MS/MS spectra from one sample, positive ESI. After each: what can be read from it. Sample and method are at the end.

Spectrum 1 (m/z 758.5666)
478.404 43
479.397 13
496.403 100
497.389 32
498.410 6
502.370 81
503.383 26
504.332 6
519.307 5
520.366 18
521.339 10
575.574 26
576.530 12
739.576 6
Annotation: Ion formula probably C42H81NO8P+. A better scan would help confirm this. Eluted at 11.9 min.

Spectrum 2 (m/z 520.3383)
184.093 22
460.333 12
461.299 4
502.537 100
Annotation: Ion formula probably C26H51NO7P+. A better scan would help confirm this. Much of the strong signal is not assigned to this ion. Eluted at 12.4 min.

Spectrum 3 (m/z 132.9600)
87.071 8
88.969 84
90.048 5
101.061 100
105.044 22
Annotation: Reads as inorganic or metal-containing ion. A better scan would help confirm this. Eluted at 11.7 min.

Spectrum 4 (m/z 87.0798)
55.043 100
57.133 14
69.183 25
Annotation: Ion formula probably C5H11O+. A better scan would help confirm this. Much of the strong signal is not assigned to this ion. Eluted at 11.9 min.

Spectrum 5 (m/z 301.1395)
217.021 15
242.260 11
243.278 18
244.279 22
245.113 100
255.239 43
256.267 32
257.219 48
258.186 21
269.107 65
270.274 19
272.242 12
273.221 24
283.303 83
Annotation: Ion formula probably C16H22NaO4+. Another ion of the same compound would help confirm this. Much of the strong signal is not assigned to this ion. Eluted at 12.0 min.

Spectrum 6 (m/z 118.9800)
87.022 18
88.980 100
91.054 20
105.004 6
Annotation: Reads as inorganic or metal-containing ion. A better scan would help confirm this. Eluted at 11.6 min.

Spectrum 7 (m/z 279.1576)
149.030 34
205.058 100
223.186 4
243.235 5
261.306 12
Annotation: Composition C16H23O4+; not identified further. A better scan would help confirm this. Much of the strong signal is not assigned to this ion. Eluted at 12.0 min.

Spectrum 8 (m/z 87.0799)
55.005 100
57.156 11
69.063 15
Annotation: Ion formula probably C5H11O+. A better scan would help confirm this. Much of the strong signal is not assigned to this ion. Eluted at 12.0 min.

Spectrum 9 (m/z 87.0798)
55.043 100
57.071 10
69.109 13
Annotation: Composition C5H11O+; not identified further. A better scan would help confirm this. Much of the strong signal is not assigned to this ion. Eluted at 12.0 min.

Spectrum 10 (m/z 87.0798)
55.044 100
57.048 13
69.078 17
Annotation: Ion formula probably C5H11O+. A better scan would help confirm this. Much of the strong signal is not assigned to this ion. Eluted at 11.9 min.

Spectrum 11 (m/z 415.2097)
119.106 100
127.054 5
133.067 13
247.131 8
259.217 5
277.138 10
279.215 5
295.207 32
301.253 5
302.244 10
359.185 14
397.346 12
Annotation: Ion formula probably C24H31O6+. A better scan would help confirm this. Eluted at 11.6 min.

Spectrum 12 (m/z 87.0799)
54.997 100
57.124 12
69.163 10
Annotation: Ion formula probably C5H11O+. A better scan would help confirm this. Much of the strong signal is not assigned to this ion. Eluted at 13.1 min.

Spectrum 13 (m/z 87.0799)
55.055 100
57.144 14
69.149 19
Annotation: Ion formula probably C5H11O+. Eluted at 11.9 min.
Candidates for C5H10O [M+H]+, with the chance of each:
  0.25 2-methylbutanal, CCC(C)C=O
  0.04 Methyl isopropyl ketone, CC(=O)C(C)C
  0.03 2-Pentanone, CCCC(C)=O
  0.68 something else

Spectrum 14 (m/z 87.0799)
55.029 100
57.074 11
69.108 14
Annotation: Ion formula probably C5H11O+. A better scan would help confirm this. Much of the strong signal is not assigned to this ion. Eluted at 11.9 min.

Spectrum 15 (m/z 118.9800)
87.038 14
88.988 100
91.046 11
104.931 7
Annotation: Reads as inorganic or metal-containing ion. Eluted at 13.2 min.

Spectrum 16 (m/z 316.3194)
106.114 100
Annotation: Ion formula probably C19H42NO2+. A better scan would help confirm this. Much of the strong signal is not assigned to this ion. Eluted at 11.3 min.

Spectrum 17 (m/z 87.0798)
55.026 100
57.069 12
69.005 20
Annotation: Precursor loses CH2O to 57.069. Ion formula probably C5H11O+. A better scan would help confirm this. Much of the strong signal is not assigned to this ion. Eluted at 11.9 min.

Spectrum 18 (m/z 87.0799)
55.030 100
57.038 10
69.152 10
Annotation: Composition C5H11O+; not identified further. A better scan would help confirm this. Much of the strong signal is not assigned to this ion. Eluted at 13.2 min.

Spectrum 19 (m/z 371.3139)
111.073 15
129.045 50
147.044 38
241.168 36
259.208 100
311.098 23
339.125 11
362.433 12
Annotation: Ion formula probably C22H43O4+. A better scan would help confirm this. Much of the strong signal is not assigned to this ion. Eluted at 11.8 min.

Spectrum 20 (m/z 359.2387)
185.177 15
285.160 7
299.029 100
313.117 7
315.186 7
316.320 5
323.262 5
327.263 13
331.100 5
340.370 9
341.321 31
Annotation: Reads as siloxane background ion. A better scan would help confirm this. Eluted at 11.9 min.

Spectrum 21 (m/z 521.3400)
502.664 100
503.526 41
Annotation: Ion formula probably C26H51NO7P+. The selected precursor is its M+1 isotope peak. Eluted at 12.3 min.

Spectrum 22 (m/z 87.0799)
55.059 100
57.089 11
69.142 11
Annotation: Composition C5H11O+; not identified further. A better scan would help confirm this. Much of the strong signal is not assigned to this ion. Eluted at 12.2 min.

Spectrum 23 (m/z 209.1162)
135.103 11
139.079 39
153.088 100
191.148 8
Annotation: Ion formula probably C12H17O3+. A better scan would help confirm this. Much of the strong signal is not assigned to this ion. Eluted at 11.6 min.

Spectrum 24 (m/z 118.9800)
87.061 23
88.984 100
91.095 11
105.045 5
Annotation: Reads as inorganic or metal-containing ion. A better scan would help confirm this. Eluted at 12.1 min.

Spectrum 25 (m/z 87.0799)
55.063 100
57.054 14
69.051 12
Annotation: Ion formula probably C5H11O+. A better scan would help confirm this. Much of the strong signal is not assigned to this ion. Eluted at 12.1 min.

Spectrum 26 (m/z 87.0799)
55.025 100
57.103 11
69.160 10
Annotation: Ion formula probably C5H11O+. A better scan would help confirm this. Much of the strong signal is not assigned to this ion. Eluted at 12.3 min.

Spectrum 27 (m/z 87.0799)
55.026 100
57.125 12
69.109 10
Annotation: Composition C5H11O+; not identified further. A better scan would help confirm this. Much of the strong signal is not assigned to this ion. Eluted at 13.3 min.

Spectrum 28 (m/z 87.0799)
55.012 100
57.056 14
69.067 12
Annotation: Composition C5H11O+; not identified further. A better scan would help confirm this. Much of the strong signal is not assigned to this ion. Eluted at 12.2 min.

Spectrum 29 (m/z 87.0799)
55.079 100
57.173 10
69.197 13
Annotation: Ion formula probably C5H11O+. A better scan would help confirm this. Much of the strong signal is not assigned to this ion. Eluted at 12.0 min.

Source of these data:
Organism: Homo sapiens
Acquired on: LTQ Orbitrap Velos (Thermo Scientific)
Material: maternal plasma
Study: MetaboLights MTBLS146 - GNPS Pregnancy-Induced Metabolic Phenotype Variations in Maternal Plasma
